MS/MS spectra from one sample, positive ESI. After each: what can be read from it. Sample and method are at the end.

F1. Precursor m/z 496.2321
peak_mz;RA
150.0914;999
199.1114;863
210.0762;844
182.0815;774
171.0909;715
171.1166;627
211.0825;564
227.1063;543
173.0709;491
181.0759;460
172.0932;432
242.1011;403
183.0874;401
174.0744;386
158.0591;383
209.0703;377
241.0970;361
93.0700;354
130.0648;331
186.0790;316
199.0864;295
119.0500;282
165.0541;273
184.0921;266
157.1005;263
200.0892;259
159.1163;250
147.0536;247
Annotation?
Tentative composition C28H34NO7+. This scan alone may not settle the call. Estimated probability 0.80. It comes off at 341 s.
Candidates for C28H33NO7 [M+H]+, with the chance of each: Cytochalasine, CC1CC=CC2C3OC3(C)C(C)C3C(Cc4ccccc4)NC(=O)C23OC(=O)OC=CC(C)(O)C1=O (20%); Phenochalasin A, CC1=CC2C=CCC(C)C(=O)C(C)(O)C=COC(=O)OC23C(=O)NC(Cc2ccc(O)cc2)C3C1C (6%); none of these (74%)

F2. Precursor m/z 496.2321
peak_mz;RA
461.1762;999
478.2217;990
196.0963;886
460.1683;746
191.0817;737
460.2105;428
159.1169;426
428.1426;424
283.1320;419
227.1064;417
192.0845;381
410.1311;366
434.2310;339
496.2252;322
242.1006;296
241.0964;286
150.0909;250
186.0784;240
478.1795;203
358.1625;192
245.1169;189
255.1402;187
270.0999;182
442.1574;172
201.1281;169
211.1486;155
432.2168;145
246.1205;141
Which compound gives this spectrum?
Tentative composition C28H34NO7+. It comes off at 342 s.

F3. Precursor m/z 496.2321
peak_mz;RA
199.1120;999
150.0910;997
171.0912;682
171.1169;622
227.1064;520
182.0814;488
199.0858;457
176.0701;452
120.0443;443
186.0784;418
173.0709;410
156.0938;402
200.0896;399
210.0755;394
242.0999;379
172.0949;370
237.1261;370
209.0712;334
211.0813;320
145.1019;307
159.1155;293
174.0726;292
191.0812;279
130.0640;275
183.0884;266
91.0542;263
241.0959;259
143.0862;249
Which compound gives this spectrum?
[M+H]+ of C28H33NO7; a weak lead is Cytochalasine, CC1CC=CC2C3OC3(C)C(C)C3C(Cc4ccccc4)NC(=O)C23OC(=O)OC=CC(C)(O)C1=O or something close to it. Estimated probability 0.52. It comes off at 343 s.
Candidates for C28H33NO7 [M+H]+, with the chance of each: Cytochalasine, CC1CC=CC2C3OC3(C)C(C)C3C(Cc4ccccc4)NC(=O)C23OC(=O)OC=CC(C)(O)C1=O (27%); Phenochalasin A, CC1=CC2C=CCC(C)C(=O)C(C)(O)C=COC(=O)OC23C(=O)NC(Cc2ccc(O)cc2)C3C1C (8%); none of these (65%)

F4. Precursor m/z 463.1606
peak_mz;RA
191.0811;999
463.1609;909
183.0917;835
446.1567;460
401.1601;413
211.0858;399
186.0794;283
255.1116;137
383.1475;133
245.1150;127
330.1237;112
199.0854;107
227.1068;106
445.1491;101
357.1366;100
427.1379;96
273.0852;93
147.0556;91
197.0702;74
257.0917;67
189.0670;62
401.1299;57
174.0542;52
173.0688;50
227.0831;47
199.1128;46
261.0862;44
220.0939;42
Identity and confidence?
Ion C24H23N4O6+, likely [M+H]+ of C24H22N4O6; structure open. Estimated probability 0.82. It comes off at 343 s.
Candidates for C24H22N4O6 [M+H]+, with the chance of each: CC(O)c1nc2ccccc2c(=O)n1C1CC2(OC1=O)c1ccccc1N1C(=O)C(C)N(O)C12 (in silico) (18%); none of these (82%)

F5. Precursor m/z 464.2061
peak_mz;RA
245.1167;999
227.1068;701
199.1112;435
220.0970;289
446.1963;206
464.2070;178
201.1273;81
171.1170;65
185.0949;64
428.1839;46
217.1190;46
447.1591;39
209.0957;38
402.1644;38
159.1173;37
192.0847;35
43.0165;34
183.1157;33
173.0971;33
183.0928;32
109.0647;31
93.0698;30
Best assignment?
Ion C27H30NO6+, likely [M+H]+ of C27H29NO6; structure open. Estimated probability 0.84. It comes off at 343 s.

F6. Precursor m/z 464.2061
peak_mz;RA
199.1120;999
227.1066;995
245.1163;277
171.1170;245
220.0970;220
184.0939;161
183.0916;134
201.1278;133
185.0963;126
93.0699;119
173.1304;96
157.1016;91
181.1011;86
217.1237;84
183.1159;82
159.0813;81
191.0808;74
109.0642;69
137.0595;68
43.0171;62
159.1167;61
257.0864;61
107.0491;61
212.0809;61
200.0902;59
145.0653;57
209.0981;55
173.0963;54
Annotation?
Ion C27H30NO6+, likely [M+H]+ of C27H29NO6; structure open. Estimated probability 0.76. It comes off at 343 s.

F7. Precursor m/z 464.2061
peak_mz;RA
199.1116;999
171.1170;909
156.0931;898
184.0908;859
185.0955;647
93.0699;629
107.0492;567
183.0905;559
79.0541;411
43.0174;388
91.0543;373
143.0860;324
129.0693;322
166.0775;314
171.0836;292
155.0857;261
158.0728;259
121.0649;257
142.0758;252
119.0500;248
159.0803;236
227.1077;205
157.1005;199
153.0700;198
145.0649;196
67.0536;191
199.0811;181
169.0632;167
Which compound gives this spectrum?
Tentative composition C27H30NO6+. Estimated probability 0.84. It comes off at 343 s.

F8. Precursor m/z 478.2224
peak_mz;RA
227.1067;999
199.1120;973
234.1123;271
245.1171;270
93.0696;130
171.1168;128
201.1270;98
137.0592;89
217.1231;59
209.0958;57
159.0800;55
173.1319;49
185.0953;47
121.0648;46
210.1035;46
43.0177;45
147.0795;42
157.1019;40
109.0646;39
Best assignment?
Tentative composition C28H32NO6+. Estimated probability 0.72. It comes off at 345 s.

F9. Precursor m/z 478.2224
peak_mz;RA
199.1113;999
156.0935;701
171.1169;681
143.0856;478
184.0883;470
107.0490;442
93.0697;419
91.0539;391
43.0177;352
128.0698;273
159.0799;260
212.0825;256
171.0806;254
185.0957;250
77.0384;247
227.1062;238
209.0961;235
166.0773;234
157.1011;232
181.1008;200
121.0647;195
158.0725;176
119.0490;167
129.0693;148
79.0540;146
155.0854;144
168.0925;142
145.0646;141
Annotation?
Tentative composition C28H32NO6+. This scan alone may not settle the call. Estimated probability 0.71. It comes off at 345 s.

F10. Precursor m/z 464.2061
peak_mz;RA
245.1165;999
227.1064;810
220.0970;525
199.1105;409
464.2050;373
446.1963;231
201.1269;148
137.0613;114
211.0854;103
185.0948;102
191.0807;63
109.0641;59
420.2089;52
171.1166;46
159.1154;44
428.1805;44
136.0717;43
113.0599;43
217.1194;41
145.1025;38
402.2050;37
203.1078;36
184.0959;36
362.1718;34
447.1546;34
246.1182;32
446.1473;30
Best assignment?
Ion C27H30NO6+, likely [M+H]+ of C27H29NO6; structure open. Estimated probability 0.84. It comes off at 345 s.

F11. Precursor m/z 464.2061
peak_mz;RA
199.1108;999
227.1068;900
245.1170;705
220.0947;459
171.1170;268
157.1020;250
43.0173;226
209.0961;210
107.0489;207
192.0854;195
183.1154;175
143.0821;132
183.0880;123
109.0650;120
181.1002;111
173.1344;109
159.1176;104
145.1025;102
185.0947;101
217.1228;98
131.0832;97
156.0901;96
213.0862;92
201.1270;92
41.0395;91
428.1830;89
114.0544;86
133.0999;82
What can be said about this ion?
Ion C27H30NO6+, likely [M+H]+ of C27H29NO6; structure open. Estimated probability 0.74. It comes off at 345 s.

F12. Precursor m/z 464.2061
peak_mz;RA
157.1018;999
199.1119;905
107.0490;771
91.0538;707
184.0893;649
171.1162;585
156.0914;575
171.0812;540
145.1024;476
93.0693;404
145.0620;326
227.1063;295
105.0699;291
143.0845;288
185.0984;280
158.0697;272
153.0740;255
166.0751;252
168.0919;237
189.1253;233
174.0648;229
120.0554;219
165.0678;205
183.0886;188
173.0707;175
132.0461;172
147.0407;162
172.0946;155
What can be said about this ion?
Ion formula C27H30NO6+; adduct and structure open. This scan alone may not settle the call. It comes off at 345 s.

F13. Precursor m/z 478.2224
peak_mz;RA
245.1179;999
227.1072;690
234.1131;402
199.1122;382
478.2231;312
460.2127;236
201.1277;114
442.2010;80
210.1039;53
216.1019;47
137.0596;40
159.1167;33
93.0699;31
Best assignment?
Ion C28H32NO6+, likely [M+H]+ of C28H31NO6; structure open. Estimated probability 0.80. It comes off at 346 s.

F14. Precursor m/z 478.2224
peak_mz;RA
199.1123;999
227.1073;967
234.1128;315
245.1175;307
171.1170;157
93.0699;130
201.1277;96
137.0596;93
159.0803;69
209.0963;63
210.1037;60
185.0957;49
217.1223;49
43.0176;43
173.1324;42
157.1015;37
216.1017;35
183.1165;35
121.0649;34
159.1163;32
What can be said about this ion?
Tentative composition C28H32NO6+. Estimated probability 0.72. It comes off at 346 s.

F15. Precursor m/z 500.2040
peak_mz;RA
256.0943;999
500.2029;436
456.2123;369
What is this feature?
Tentative composition C28H31NNaO6+. This ion alone may not settle the call. Estimated probability 0.70. It comes off at 346 s.

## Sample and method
Organism: Penicillium atrosanguineum
Mass spectrometer: 6545 Q-TOF LC/MS
Preparation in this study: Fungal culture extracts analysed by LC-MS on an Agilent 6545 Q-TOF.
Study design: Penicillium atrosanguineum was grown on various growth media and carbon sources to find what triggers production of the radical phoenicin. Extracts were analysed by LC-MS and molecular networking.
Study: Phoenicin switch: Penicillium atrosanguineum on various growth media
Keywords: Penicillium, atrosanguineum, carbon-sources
